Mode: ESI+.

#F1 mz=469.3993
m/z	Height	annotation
69.0702	13	C5H9+
72.0811	12	C4H10N+
81.0701	63	C6H9+
84.0810	26	C5H10N+
85.0649	10	C5H9O+
86.0966	23	C5H12N+
93.0699	16	C7H9+
95.0857	37	C7H11+
97.1013	10	C7H13+
107.0857	24	C8H11+
109.1014	23	C8H13+
121.1012	23
123.0805	9	C8H11O+
125.0961	18	C8H13O+
129.1022	11	C6H13N2O+
133.1010	12	C10H13+
147.1169	9	C11H15+
156.1386	19	C9H18NO+
163.1126	11	C11H15O+
210.2222	13	C14H28N+
240.1958	30	C14H26NO2+
255.2431	42	C15H31N2O+
269.2579	19	C16H33N2O+
283.2740	59	C17H35N2O+
297.2895	63	C18H37N2O+
327.2643	100	C18H35N2O3+
435.2734	11
469.3996	51	C27H53N2O4+ (precursor)
Interpretation: Best ion formula, uncertain: C27H53N2O4+. Confidence 0.51. Retention time: 4.5 min.

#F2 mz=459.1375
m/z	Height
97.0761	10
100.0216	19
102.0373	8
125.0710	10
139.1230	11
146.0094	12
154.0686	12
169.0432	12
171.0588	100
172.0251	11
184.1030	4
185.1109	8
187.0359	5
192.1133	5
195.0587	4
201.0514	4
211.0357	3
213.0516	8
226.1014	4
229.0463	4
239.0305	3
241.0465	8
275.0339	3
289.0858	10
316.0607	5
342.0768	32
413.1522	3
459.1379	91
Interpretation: Low-mass fragments fit 172.0251 C6H6NO5+, 139.1230 C8H15N2+, 97.0761 C5H9N2+. Formula: undetermined. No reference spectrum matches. Retention time: 4.5 min.

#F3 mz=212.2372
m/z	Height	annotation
55.0548	9	C4H7+
57.0704	11	C4H9+
67.0546	3	C5H7+
69.0703	18	C5H9+
71.0495	4
71.0859	6	C5H11+
81.0702	4	C6H9+
83.0857	17	C6H11+
85.0649	2
85.1014	2	C6H13+
86.0965	2	C5H12N+
88.0757	2
88.9528	7
93.0702	3
95.0856	8	C7H11+
97.0651	2
97.1013	11	C7H13+
99.0441	3
107.0855	3
109.1012	3	C8H13+
111.1168	3	C8H15+
121.1010	3
125.0598	2
135.0804	2
135.1166	3
147.9897	3
153.0913	3
212.2374	100	C14H30N+ (precursor)
Interpretation: Best ion formula, uncertain: C14H30N+. Confidence 0.71. Retention time: 4.6 min.

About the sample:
Organism: Homo sapiens
MS platform: Q Exactive
Extract: ethanol-water (9:1)
Material: feces
Clinical group: healthy
Method: C18 positive ESI, Q Exactive
Study: Amerindians UrbanizationGradient
Accession: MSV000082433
